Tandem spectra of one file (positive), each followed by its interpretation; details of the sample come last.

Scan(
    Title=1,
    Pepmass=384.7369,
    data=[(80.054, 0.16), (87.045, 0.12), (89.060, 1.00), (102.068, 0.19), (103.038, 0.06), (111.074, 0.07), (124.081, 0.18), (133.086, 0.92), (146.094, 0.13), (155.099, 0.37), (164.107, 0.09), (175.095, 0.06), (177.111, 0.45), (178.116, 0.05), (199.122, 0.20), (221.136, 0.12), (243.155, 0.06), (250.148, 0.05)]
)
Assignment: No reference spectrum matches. No confident formula. Low-mass fragments fit 164.107 C10H14NO+, 133.086 C6H13O3+, 103.038 C4H7O3+, 89.060 C4H9O2+. Commonly read as 133.086 (polyethylene glycol unit), 89.060 (polyethylene glycol unit), though other structures fit. Retention time: 3.4 min.

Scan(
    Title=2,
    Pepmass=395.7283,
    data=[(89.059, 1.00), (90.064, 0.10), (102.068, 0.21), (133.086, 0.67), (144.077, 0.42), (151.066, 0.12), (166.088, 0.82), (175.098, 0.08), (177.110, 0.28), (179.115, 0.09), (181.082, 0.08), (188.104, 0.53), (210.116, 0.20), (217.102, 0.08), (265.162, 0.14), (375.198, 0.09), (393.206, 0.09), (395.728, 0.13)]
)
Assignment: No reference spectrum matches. No confident formula. Low-mass fragments fit 133.086 C6H13O3+, 89.059 C4H9O2+. Commonly read as 133.086 (polyethylene glycol unit), 89.059 (polyethylene glycol unit), though other structures fit. Retention time: 3.4 min.

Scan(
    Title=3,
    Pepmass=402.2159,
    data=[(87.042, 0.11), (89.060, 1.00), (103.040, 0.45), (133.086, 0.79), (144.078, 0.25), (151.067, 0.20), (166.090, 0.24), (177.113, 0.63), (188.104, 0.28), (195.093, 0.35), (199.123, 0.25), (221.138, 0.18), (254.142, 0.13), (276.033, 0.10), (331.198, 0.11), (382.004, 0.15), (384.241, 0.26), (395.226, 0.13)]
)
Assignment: Probably not a sample metabolite as such: magnesium adduct ion, MgC12H34N4O9+. (p = 0.68). Retention time: 3.4 min.

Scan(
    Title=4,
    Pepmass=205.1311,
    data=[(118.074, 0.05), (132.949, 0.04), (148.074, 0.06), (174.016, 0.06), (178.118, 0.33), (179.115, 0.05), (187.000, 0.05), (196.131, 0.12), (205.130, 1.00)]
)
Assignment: Composition C10H18N2NaO+; not identified further. A better scan would help confirm this. Retention time: 3.4 min.

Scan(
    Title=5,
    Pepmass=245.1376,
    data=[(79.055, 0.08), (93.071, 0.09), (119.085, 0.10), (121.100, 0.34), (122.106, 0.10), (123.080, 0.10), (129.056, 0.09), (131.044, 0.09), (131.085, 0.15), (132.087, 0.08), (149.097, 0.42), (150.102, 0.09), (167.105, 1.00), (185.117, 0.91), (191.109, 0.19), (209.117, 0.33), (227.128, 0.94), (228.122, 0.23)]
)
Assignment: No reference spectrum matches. No confident formula. Neutral losses: H2O to 227.128, 2 H2O to 209.117, C2H4O2 to 185.117. Low-mass fragments fit 123.080 C8H11O+, 121.100 C9H13+. Retention time: 3.4 min.

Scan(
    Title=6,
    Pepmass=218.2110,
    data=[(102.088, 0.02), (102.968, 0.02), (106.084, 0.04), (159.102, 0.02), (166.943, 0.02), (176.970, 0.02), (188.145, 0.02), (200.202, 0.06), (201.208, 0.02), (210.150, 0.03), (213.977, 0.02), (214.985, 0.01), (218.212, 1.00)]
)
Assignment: Tentative composition C12H28NO2+. Retention time: 3.5 min.

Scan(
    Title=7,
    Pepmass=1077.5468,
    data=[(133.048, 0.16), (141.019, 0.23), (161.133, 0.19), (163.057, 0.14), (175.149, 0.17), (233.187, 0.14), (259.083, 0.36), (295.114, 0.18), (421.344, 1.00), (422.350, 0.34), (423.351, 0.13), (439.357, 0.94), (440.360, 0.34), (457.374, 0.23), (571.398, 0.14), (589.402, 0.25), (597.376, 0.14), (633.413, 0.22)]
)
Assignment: C52H85O23+; most likely C52H84O23 as [M+H]+. No structure assigned. (p = 0.86). Retention time: 3.6 min.
Peak assignments: m/z 597.376 C36H53O7+ | m/z 439.357 C30H47O2+ | m/z 421.344 C30H45O+ | m/z 161.133 C12H17+ | m/z 141.019 C6H5O4+ | m/z 133.048 C5H9O4+
Chance of each structure for C52H84O23 [M+H]+: CC1(C)CC2C3=CCC4C5(C)CCC(OC6OC(C(=O)O)C(O)C(O)C6OC6OC(CO)C(O)C(O)C6O)C(C)(CO)C5CCC4(C)C3(C)CCC2(C)C(OC2OCC(O)C(OC3OCC(O)C(O)C3O)C2O)C1O (0.22) | CC1(C)CC2C3=CCC4C5(C)CCC(OC6OC(C(=O)O)C(O)C(O)C6OC6OCC(O)C(O)C6O)C(C)(CO)C5CCC4(C)C3(C)CCC2(C)C(OC2OCC(O)C(OC3OC(CO)C(O)C(O)C3O)C2O)C1O (0.15) | other (0.63)

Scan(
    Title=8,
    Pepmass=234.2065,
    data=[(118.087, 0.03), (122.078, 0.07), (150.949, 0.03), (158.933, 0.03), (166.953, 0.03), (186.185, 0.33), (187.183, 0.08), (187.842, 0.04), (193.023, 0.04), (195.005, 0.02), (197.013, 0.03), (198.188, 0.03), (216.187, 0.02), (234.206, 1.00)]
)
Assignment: C12H28NO3+; most likely C12H27NO3 as [M+H]+. No structure assigned. A better scan would help confirm this. (p = 0.74). Retention time: 3.7 min.
Peak assignments: m/z 234.206 C12H28NO3+ precursor | m/z 186.185 C11H24NO+ (loss of CH4O2)
Chance of each structure for C12H27NO3 [M+H]+: N,N-bis(2-hydroxyethyl)octan-1-amine oxide, CCCCCCCC[N+]([O-])(CCO)CCO (0.48) | CCCCC(CC)C[N+]([O-])(CCO)CCO (in silico) (0.03) | other (0.49)

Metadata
Source: Homo sapiens
Acquired on: maXis impact HD
Preparation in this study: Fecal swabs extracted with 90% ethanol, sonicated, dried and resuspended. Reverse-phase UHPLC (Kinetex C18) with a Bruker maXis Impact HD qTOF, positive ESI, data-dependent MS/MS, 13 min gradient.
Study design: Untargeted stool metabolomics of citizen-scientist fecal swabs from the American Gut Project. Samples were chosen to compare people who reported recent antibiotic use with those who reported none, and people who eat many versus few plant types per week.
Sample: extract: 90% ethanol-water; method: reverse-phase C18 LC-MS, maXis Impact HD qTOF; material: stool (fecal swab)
Title: American Gut Phase 1 - Metabolomics
MassIVE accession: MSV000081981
